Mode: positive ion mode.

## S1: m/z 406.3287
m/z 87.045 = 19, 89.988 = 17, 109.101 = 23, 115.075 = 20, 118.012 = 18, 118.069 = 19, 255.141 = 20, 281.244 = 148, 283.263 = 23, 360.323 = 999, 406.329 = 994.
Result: Ion formula probably C23H45NNaO3+. It comes off at 11.5 min.

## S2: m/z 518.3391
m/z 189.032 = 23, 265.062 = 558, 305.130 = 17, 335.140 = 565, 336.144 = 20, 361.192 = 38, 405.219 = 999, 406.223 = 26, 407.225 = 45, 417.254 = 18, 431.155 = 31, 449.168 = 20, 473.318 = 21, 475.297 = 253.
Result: Ranked ion formulas (unconfirmed): C30H49NO4P+ (73% of fragment height). It comes off at 11.8 min.

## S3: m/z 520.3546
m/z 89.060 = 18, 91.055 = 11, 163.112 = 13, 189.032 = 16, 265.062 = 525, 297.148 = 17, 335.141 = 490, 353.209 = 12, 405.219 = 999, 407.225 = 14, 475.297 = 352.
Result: Ranked ion formulas (unconfirmed): C30H51NO4P+ (91% of fragment height). Top candidate: [M+H]+ of C30H50NO4P. If C30H51NO4P+: assigned ions: 475.297 C28H44O4P+, 405.219 C23H34O4P+, 335.141 C18H24O4P+, 265.062 C13H14O4P+. It comes off at 11.8 min.

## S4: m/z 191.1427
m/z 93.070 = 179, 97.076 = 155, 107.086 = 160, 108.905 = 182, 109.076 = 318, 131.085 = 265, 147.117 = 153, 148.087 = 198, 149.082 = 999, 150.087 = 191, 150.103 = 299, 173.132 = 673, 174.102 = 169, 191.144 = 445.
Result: Ion formula probably C13H19O+. Another ion of the same compound would help confirm this. It comes off at 11.3 min.

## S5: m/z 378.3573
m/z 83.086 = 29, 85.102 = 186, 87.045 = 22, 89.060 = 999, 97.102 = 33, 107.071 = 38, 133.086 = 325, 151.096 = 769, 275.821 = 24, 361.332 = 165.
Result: [M+NH4]+ of C21H44O4; a weak lead is 2-[2-(2-pentadecoxyethoxy)ethoxy]ethanol, CCCCCCCCCCCCCCCOCCOCCOCCO or something close to it. Likely class: Organooxygen compounds. Estimated probability 0.66. It comes off at 11.6 min.
Ranked candidates for C21H44O4 [M+NH4]+: 2-[2-(2-pentadecoxyethoxy)ethoxy]ethanol, CCCCCCCCCCCCCCCOCCOCCOCCO: 0.66 | none of these: 0.34
Peak assignments: 85.102 C6H13+ | 151.096 C6H15O4+ | 361.332 C21H45O4+ (loss of NH3)

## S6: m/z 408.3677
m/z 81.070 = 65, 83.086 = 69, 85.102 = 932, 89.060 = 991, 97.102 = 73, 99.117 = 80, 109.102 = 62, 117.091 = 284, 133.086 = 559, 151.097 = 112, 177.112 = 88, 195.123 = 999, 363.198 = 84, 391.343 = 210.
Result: [M+NH4]+ of C22H46O5; a weak lead is 2-[2-[2-(2-tetradecoxyethoxy)ethoxy]ethoxy]ethanol, CCCCCCCCCCCCCCOCCOCCOCCOCCO or something close to it. Estimated probability 0.51. It comes off at 11.3 min.
Ranked candidates for C22H46O5 [M+NH4]+: CCCCCCCCCCOCC(C)OCC(C)OCC(C)OCC(C)O: 0.25 | 2-[2-[2-(2-tetradecoxyethoxy)ethoxy]ethoxy]ethanol, CCCCCCCCCCCCCCOCCOCCOCCOCCO: 0.14 | 1-[2-[2-[2-(2-butoxyethoxy)ethoxy]ethoxy]ethoxy]decane, CCCCCCCCCCOCCOCCOCCOCCOCCCC: 0.10 | none of these: 0.51
Peak assignments: 81.070 C6H9+ | 83.086 C6H11+ | 85.102 C6H13+ | 97.102 C7H13+ | 99.117 C7H15+ | 109.102 C8H13+ | 117.091 C6H13O2+ | 151.097 C6H15O4+ | 195.123 C8H19O5+ | 391.343 C22H47O5+ (loss of NH3)

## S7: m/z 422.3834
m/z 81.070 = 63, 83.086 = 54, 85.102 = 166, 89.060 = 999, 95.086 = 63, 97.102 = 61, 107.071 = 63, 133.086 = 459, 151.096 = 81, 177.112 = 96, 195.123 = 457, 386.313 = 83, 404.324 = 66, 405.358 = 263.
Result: [M+NH4]+ of C23H48O5; a weak lead is 2-[2-[2-(2-pentadecoxyethoxy)ethoxy]ethoxy]ethanol, CCCCCCCCCCCCCCCOCCOCCOCCOCCO or something close to it. Likely class: Organooxygen compounds. Estimated probability 0.54. It comes off at 11.6 min.
Ranked candidates for C23H48O5 [M+NH4]+: 2-[2-[2-(2-pentadecoxyethoxy)ethoxy]ethoxy]ethanol, CCCCCCCCCCCCCCCOCCOCCOCCOCCO: 0.54 | none of these: 0.46
Peak assignments: 81.070 C6H9+ | 83.086 C6H11+ | 85.102 C6H13+ | 95.086 C7H11+ | 97.102 C7H13+ | 107.071 C4H11O3+ | 151.096 C6H15O4+ | 195.123 C8H19O5+ | 405.358 C23H49O5+ (loss of NH3)

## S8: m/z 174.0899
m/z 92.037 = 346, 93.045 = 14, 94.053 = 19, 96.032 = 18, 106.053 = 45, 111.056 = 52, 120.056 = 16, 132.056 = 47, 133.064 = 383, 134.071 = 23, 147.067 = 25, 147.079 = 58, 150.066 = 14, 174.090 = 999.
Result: Mass differences fit HCN to 147.079. By mass alone: 147.067 C7H7N4+, 134.071 C7H8N3+, 132.056 C7H6N3+. It comes off at 11.9 min.

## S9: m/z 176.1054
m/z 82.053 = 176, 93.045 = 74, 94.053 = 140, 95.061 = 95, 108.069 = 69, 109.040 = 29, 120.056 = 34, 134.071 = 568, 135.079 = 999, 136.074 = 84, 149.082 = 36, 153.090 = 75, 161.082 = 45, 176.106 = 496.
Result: By mass alone: 134.071 C7H8N3+. It comes off at 11.6 min.

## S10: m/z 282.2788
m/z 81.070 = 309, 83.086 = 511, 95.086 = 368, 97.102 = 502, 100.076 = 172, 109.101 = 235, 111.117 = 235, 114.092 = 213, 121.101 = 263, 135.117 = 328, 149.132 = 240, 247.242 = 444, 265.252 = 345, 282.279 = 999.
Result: A weak lead: FA 18:1 amide, C18H35NO, [M+H]+. Estimated probability 0.64. It comes off at 11.2 min.
Peak assignments: 81.070 C6H9+ | 83.086 C6H11+ | 95.086 C7H11+ | 97.102 C7H13+ | 100.076 C5H10NO+ | 109.101 C8H13+ | 111.117 C8H15+ | 114.092 C6H12NO+ | 121.101 C9H13+ | 135.117 C10H15+ | 149.132 C11H17+ | 247.242 C18H31+ (loss of H2O + NH3) | 265.252 C18H33O+ (loss of NH3) | 282.279 C18H36NO+ (precursor)

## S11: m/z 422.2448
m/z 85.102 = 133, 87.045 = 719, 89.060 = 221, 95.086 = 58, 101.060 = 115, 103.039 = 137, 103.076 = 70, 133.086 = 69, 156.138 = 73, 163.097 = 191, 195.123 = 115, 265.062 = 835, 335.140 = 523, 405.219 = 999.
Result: Mass differences fit NH3 to 405.219. By mass alone: 156.138 C9H18NO+, 133.086 C6H13O3+, 103.076 C5H11O2+, 103.039 C4H7O3+, 101.060 C5H9O2+, 95.086 C7H11+, 89.060 C4H9O2+, 87.045 C4H7O2+, 85.102 C6H13+. Ranked ion formulas (unconfirmed): C25H32N3O3+ (88% of fragment height). It comes off at 11.2 min.

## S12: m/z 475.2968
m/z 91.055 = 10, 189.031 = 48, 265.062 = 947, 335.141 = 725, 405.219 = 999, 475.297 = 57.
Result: Ion formula probably C28H44O4P+. Estimated probability 0.85. It comes off at 11.8 min.
Peak assignments: 189.031 C7H10O4P+ | 265.062 C13H14O4P+ | 335.141 C18H24O4P+ | 405.219 C23H34O4P+ (loss of C5H10) | 475.297 C28H44O4P+ (precursor)

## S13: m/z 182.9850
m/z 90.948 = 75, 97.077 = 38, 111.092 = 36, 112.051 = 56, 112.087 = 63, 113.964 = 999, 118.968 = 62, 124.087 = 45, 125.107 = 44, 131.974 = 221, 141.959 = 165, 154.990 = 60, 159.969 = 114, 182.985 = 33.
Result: No confident match or formula. It comes off at 11.7 min.

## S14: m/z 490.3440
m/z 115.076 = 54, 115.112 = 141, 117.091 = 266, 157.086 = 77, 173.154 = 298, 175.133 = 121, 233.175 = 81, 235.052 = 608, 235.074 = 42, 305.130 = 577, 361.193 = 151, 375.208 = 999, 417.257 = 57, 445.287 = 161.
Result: Mass differences fit C2H7N to 445.287. By mass alone: 173.154 C10H21O2+, 157.086 C8H13O3+, 117.091 C6H13O2+, 115.112 C7H15O+, 115.076 C6H11O2+. Ranked ion formulas (unconfirmed): C29H49NO3P+ (89% of fragment height). It comes off at 11.8 min.

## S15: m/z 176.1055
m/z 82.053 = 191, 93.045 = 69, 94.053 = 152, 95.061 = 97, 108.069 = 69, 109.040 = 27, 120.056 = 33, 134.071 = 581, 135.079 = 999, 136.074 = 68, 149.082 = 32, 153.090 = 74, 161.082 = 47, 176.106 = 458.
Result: By mass alone: 134.071 C7H8N3+. It comes off at 11.2 min.

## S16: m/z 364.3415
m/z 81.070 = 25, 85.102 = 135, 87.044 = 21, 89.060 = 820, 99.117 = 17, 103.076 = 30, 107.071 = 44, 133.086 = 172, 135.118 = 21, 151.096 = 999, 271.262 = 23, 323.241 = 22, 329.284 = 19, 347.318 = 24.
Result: [M+NH4]+ of C20H42O4; a weak lead is 2-[2-(2-tetradecoxyethoxy)ethoxy]ethanol, CCCCCCCCCCCCCCOCCOCCOCCO or something close to it. Estimated probability 0.60. It comes off at 11.3 min.
Ranked candidates for C20H42O4 [M+NH4]+: 2-[2-(2-tetradecoxyethoxy)ethoxy]ethanol, CCCCCCCCCCCCCCOCCOCCOCCO: 0.60 | none of these: 0.40
Peak assignments: 85.102 C6H13+ | 107.071 C4H11O3+ | 151.096 C6H15O4+

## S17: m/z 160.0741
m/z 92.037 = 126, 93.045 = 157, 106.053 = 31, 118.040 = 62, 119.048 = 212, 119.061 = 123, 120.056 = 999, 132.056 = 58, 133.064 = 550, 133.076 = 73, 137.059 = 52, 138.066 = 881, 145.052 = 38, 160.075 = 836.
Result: Mass differences fit HCN to 133.064. By mass alone: 132.056 C7H6N3+, 120.056 C6H6N3+, 119.061 C7H7N2+, 118.040 C6H4N3+, 93.045 C5H5N2+. It comes off at 11.8 min.

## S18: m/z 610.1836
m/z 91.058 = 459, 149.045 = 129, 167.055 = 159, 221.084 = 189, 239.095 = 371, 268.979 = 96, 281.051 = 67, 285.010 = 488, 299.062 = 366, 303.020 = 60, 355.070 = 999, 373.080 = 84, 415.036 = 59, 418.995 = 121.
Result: Reads as siloxane background ion. Estimated probability 0.95. It comes off at 11.8 min.

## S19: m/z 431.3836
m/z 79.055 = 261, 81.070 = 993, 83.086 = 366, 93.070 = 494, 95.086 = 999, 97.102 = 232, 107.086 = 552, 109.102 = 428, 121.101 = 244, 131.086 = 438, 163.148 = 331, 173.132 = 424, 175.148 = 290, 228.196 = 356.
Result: Ranked ion formulas (unconfirmed): C24H51N2O4+ (96% of fragment height). If C24H51N2O4+: assigned ions: 228.196 C13H26NO2+, 175.148 C13H19+, 173.132 C13H17+, 163.148 C12H19+, 131.086 C10H11+, 121.101 C9H13+, 109.102 C8H13+, 107.086 C8H11+, 97.102 C7H13+, 95.086 C7H11+, 93.070 C7H9+, 83.086 C6H11+, 81.070 C6H9+, 79.055 C6H7+. It comes off at 11.3 min.

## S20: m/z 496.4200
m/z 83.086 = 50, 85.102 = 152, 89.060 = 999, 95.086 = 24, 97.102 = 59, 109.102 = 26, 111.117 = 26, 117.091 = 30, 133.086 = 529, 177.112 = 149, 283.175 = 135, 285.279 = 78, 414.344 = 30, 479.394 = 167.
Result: [M+NH4]+ of C26H54O7; a weak lead is 3,6,9,12,15,18-Hexaoxadotriacontan-1-ol, CCCCCCCCCCCCCCOCCOCCOCCOCCOCCOCCO or something close to it. Estimated probability 0.59. It comes off at 11.3 min.
Ranked candidates for C26H54O7 [M+NH4]+: 3,6,9,12,15,18-Hexaoxadotriacontan-1-ol, CCCCCCCCCCCCCCOCCOCCOCCOCCOCCOCCO: 0.59 | none of these: 0.41
Peak assignments: 83.086 C6H11+ | 85.102 C6H13+ | 97.102 C7H13+ | 479.394 C26H55O7+ (loss of NH3)

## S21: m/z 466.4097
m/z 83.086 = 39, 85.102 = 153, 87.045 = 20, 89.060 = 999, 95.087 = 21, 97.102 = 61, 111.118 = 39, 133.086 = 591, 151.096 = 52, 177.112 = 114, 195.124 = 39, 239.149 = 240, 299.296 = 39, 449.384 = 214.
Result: [M+NH4]+ of C25H52O6; a weak lead is CCCCCCCCCCCCCCCOCCOCCOCCOCCOCCO or something close to it. Estimated probability 0.53. It comes off at 11.5 min.
Ranked candidates for C25H52O6 [M+NH4]+: CCCCCCCCCCCCCCCOCCOCCOCCOCCOCCO: 0.53 | none of these: 0.47
Peak assignments: 85.102 C6H13+ | 97.102 C7H13+ | 151.096 C6H15O4+ | 239.149 C10H23O6+ | 449.384 C25H53O6+ (loss of NH3)

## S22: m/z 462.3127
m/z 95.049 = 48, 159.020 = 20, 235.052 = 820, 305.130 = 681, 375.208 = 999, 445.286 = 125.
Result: Ion formula probably C27H45NO3P+. Another ion of the same compound would help confirm this. It comes off at 11.8 min.

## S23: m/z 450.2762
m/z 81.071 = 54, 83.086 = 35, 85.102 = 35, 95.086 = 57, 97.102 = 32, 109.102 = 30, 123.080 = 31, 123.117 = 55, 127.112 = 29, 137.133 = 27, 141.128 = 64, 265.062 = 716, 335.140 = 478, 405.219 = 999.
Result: Mass differences fit C2H7N to 405.219. By mass alone: 141.128 C9H17O+, 123.117 C9H15+, 95.086 C7H11+, 81.071 C6H9+. Ranked ion formulas (unconfirmed): C25H41NO4P+ (95% of fragment height). It comes off at 11.2 min.

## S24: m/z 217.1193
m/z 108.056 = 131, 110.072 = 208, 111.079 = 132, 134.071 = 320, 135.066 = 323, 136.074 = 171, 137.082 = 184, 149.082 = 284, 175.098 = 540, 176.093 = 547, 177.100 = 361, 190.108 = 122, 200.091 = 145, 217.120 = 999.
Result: Ion formula probably C10H13N6+. Estimated probability 0.74. It comes off at 11.6 min.
Peak assignments: 108.056 C5H6N3+ | 110.072 C5H8N3+ | 134.071 C7H8N3+ (loss of C3H5N3) | 135.066 C6H7N4+ (loss of C4H6N2) | 136.074 C6H8N4+• | 137.082 C6H9N4+ (loss of C4H4N2) | 149.082 C7H9N4+ (loss of C3H4N2) | 175.098 C9H11N4+ (loss of CH2N2) | 176.093 C8H10N5+ (loss of C2H3N) | 177.100 C8H11N5+• | 217.120 C10H13N6+ (precursor)

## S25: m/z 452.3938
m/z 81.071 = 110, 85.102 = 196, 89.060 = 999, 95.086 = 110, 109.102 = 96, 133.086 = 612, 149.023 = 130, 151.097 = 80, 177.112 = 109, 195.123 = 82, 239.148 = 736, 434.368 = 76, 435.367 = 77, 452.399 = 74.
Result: Likely CCCCCCCCCCCCCCOCCOCCOCCOCCOCCO or a close isomer (C24H50O6, [M+NH4]+). Estimated probability 0.72. It comes off at 11.3 min.
Ranked candidates for C24H50O6 [M+NH4]+: CCCCCCCCCCCCCCOCCOCCOCCOCCOCCO: 0.72 | none of these: 0.28
Peak assignments: 81.071 C6H9+ | 85.102 C6H13+ | 95.086 C7H11+ | 109.102 C8H13+ | 151.097 C6H15O4+ | 195.123 C8H19O5+ | 452.399 C24H54NO6+ (precursor)

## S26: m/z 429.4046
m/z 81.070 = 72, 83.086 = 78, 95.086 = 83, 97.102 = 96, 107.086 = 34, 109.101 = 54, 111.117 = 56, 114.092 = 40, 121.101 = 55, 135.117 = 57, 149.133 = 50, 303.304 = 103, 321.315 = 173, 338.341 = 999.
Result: Ion formula probably C25H53N2O3+. Estimated probability 0.78. It comes off at 11.5 min.
Peak assignments: 81.070 C6H9+ | 83.086 C6H11+ | 95.086 C7H11+ | 97.102 C7H13+ | 109.101 C8H13+ | 111.117 C8H15+ | 114.092 C6H12NO+ | 121.101 C9H13+ | 135.117 C10H15+ | 149.133 C11H17+ | 321.315 C22H41O+ | 338.341 C22H44NO+ (loss of C3H9NO2)

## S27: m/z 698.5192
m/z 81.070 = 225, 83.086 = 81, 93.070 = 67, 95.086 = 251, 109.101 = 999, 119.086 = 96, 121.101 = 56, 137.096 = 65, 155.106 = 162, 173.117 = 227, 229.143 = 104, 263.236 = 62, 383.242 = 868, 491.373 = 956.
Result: Ion formula probably C39H72NO9+. It comes off at 11.3 min.
Peak assignments: 81.070 C6H9+ | 83.086 C6H11+ | 93.070 C7H9+ | 95.086 C7H11+ | 109.101 C8H13+ | 119.086 C9H11+ | 121.101 C9H13+ | 137.096 C9H13O+ | 155.106 C9H15O2+ | 173.117 C9H17O3+ | 229.143 C12H21O4+ | 383.242 C21H35O6+ | 491.373 C30H51O5+

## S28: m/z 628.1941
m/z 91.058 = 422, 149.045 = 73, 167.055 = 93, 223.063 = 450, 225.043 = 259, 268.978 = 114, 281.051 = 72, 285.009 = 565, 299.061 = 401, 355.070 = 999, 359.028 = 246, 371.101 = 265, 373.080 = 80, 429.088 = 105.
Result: Reads as siloxane background ion. Estimated probability 0.95. It comes off at 11.5 min.

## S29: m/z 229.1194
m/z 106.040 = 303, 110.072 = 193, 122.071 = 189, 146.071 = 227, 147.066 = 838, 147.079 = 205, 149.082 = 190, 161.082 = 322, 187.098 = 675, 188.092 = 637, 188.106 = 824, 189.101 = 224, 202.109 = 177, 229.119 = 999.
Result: Ion formula probably C11H13N6+. Estimated probability 0.57. It comes off at 11.7 min.
Peak assignments: 106.040 C5H4N3+ | 110.072 C5H8N3+ | 122.071 C6H8N3+ | 146.071 C8H8N3+ (loss of C3H5N3) | 147.066 C7H7N4+ (loss of C4H6N2) | 147.079 C8H9N3+• | 149.082 C7H9N4+ (loss of C4H4N2) | 161.082 C8H9N4+ (loss of C3H4N2) | 187.098 C10H11N4+ (loss of CH2N2) | 188.106 C10H12N4+• | 202.109 C10H12N5+ (loss of HCN) | 229.119 C11H13N6+ (precursor)

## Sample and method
Instrument: Q Exactive
Sample metadata: run type: blank
Project: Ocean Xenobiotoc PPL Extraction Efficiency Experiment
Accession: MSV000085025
